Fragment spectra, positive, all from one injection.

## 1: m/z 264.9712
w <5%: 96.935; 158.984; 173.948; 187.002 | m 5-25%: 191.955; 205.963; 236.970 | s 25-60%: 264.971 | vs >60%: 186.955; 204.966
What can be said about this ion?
Reads as inorganic or metal-containing ion. Estimated probability 0.80. Observed at 98 s.

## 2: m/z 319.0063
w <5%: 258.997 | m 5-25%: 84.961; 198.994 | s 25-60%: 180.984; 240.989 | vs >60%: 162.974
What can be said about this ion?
Reads as inorganic or metal-containing ion. Estimated probability 0.80. Observed at 109 s.

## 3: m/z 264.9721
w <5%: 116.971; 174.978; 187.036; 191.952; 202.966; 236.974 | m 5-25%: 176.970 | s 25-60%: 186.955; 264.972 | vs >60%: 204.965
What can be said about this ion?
Reads as inorganic or metal-containing ion. Estimated probability 0.80. Observed at 85 s.

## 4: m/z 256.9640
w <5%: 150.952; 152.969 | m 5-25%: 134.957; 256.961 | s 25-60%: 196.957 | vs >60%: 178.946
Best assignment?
Reads as inorganic or metal-containing ion. Estimated probability 0.80. Observed at 135 s.

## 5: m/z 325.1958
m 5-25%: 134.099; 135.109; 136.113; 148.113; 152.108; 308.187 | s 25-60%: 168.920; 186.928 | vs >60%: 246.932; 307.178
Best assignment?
Fragments with one fitting formula: 148.113 C10H14N+, 136.113 C9H14N+. Observed at 74 s.

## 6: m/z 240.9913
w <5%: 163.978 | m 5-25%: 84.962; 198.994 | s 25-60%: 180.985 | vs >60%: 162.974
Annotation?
Reads as inorganic or metal-containing ion. Estimated probability 0.80. Observed at 110 s.

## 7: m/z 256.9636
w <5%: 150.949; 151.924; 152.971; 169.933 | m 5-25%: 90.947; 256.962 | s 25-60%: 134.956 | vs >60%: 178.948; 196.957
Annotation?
Reads as inorganic or metal-containing ion. Estimated probability 0.80. Observed at 133 s.

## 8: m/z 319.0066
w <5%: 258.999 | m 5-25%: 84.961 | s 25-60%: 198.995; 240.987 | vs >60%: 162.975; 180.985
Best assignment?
Reads as inorganic or metal-containing ion. Estimated probability 0.80. Observed at 136 s.

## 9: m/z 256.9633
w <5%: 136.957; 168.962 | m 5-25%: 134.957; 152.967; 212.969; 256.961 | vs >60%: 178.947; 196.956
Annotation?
Reads as inorganic or metal-containing ion. Estimated probability 0.80. Observed at 121 s.

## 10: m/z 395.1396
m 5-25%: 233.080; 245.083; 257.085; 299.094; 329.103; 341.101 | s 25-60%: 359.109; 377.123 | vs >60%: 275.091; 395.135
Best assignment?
Tentatively aloesin, CC(=O)Cc1cc(=O)c2c(C)cc(O)c(C3OC(CO)C(O)C(O)C3O)c2o1 (C19H22O9, [M+H]+). Estimated probability 0.68. Observed at 136 s.
Structure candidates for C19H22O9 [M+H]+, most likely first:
- aloesin, CC(=O)Cc1cc(=O)c2c(C)cc(O)c(C3OC(CO)C(O)C(O)C3O)c2o1 0.68
- other 0.32
Peaks:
- 233.080 C13H13O4+
- 245.083 C14H13O4+
- 257.085 C8H17O9+
- 275.091 C15H15O5+
- 299.094 C17H15O5+ loss of C2H8O4
- 329.103 C18H17O6+ loss of CH6O3
- 341.101 C19H17O6+ loss of 3 H2O
- 377.123 C19H21O8+ loss of H2O
- 395.135 precursor

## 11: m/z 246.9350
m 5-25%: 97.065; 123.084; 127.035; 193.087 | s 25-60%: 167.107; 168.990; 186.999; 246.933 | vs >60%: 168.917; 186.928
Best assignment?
Reads as inorganic or metal-containing ion. This scan alone may not settle the call. Estimated probability 0.76. Observed at 74 s.

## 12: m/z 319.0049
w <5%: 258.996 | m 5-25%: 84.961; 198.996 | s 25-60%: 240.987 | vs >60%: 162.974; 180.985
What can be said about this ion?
Reads as inorganic or metal-containing ion. Estimated probability 0.80. Observed at 98 s.

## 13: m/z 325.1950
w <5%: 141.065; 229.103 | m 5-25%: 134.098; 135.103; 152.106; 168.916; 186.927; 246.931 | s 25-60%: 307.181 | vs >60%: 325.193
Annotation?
Ion formula probably C20H25N2O2+. Estimated probability 0.54. Observed at 77 s.
Peaks:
- 134.098 C9H12N+
- 141.065 C6H9N2O2+
- 152.106 C9H14NO+
- 229.103 C18H13+ loss of C2H12N2O2
- 307.181 C20H23N2O+ loss of H2O
- 325.193 precursor

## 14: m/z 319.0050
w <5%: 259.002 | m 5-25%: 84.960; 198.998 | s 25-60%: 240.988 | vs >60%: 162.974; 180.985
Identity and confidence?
Reads as inorganic or metal-containing ion. Estimated probability 0.80. Observed at 122 s.

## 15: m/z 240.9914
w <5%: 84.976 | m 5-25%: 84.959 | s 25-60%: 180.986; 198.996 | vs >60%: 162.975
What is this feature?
Reads as inorganic or metal-containing ion. Estimated probability 0.80. Observed at 96 s.

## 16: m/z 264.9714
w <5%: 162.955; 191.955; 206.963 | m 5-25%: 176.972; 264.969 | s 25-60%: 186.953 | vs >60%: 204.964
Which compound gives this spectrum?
Reads as inorganic or metal-containing ion. Estimated probability 0.80. Observed at 83 s.

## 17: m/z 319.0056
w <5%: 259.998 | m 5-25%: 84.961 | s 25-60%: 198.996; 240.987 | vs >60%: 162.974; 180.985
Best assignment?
Reads as inorganic or metal-containing ion. Estimated probability 0.80. Observed at 141 s.

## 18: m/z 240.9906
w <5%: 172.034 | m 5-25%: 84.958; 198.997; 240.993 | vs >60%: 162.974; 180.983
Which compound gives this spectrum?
Reads as inorganic or metal-containing ion. Estimated probability 0.80. Observed at 82 s.

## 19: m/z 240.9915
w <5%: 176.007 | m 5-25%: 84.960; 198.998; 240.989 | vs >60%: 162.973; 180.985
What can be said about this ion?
Reads as inorganic or metal-containing ion. Estimated probability 0.80. Observed at 85 s.

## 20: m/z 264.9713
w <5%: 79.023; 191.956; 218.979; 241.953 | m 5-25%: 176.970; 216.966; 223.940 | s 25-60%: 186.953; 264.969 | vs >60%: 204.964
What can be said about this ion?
Reads as inorganic or metal-containing ion. Estimated probability 0.80. Observed at 116 s.

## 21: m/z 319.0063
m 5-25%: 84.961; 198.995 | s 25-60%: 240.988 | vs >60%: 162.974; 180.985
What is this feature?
Reads as inorganic or metal-containing ion. Estimated probability 0.80. Observed at 83 s.

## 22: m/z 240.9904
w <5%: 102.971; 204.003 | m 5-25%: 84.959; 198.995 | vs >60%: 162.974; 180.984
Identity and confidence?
Reads as inorganic or metal-containing ion. Estimated probability 0.80. Observed at 97 s.

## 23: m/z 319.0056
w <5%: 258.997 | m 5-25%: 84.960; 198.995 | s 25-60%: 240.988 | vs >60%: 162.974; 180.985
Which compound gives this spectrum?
Reads as inorganic or metal-containing ion. Estimated probability 0.80. Observed at 123 s.

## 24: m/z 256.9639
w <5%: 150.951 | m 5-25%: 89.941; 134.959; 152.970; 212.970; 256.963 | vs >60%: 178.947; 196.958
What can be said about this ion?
Reads as inorganic or metal-containing ion. Estimated probability 0.80. Observed at 108 s.

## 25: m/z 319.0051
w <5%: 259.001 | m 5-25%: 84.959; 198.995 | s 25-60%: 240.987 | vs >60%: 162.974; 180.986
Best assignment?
Reads as inorganic or metal-containing ion. Estimated probability 0.80. Observed at 96 s.

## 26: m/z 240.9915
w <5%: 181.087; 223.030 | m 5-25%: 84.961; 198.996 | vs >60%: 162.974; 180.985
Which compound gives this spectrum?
Reads as inorganic or metal-containing ion. Estimated probability 0.80. Observed at 136 s.

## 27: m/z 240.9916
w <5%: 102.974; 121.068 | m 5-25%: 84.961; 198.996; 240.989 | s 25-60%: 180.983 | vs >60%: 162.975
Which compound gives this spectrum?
Reads as inorganic or metal-containing ion. Estimated probability 0.80. Observed at 123 s.

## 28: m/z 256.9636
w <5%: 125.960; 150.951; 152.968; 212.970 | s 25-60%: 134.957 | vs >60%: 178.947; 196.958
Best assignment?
Reads as inorganic or metal-containing ion. Estimated probability 0.80. Observed at 120 s.

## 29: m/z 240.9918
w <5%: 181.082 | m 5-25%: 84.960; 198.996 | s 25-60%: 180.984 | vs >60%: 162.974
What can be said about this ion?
Reads as inorganic or metal-containing ion. Estimated probability 0.80. Observed at 138 s.

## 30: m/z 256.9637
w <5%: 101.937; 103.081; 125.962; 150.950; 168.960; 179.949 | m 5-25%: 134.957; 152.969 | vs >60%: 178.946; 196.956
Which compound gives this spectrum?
Reads as inorganic or metal-containing ion. Estimated probability 0.80. Observed at 93 s.

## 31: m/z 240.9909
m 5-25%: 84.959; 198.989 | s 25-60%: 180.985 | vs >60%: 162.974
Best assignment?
Reads as inorganic or metal-containing ion. Estimated probability 0.80. Observed at 122 s.

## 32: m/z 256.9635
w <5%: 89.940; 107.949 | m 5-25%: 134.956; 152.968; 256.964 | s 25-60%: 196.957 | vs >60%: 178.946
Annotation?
Reads as inorganic or metal-containing ion. Estimated probability 0.80. Observed at 94 s.

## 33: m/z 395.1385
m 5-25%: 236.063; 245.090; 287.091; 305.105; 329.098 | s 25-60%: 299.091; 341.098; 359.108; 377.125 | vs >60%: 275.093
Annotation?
Tentatively aloesin, CC(=O)Cc1cc(=O)c2c(C)cc(O)c(C3OC(CO)C(O)C(O)C3O)c2o1 (C19H22O9, [M+H]+). Estimated probability 0.58. Observed at 126 s.
Structure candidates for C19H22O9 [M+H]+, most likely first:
- aloesin, CC(=O)Cc1cc(=O)c2c(C)cc(O)c(C3OC(CO)C(O)C(O)C3O)c2o1 0.58
- CC(=O)Cc1cc(=O)c2c(C)cc(O)c(C3OC(C(O)CO)C(O)C3O)c2o1 0.04
- other 0.38
Peaks:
- 275.093 C15H15O5+
- 287.091 C16H15O5+
- 299.091 C17H15O5+ loss of C2H8O4
- 305.105 C16H17O6+ loss of C3H6O3
- 377.125 C19H21O8+ loss of H2O

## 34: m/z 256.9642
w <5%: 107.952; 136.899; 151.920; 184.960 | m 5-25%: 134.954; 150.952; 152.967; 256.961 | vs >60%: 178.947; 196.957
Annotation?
Reads as inorganic or metal-containing ion. Estimated probability 0.80. Observed at 80 s.

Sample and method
Mass spectrometer: Maxis II HD Bruker q-TOF
Preparation in this study: Natural product library plate 15 injected at 5 or 10 uL; Bruker Maxis II HD q-TOF, data-dependent MS/MS with varied filtering windows.
Method: filtering window 1 Da
Material: NIH natural products library plate 15
Project: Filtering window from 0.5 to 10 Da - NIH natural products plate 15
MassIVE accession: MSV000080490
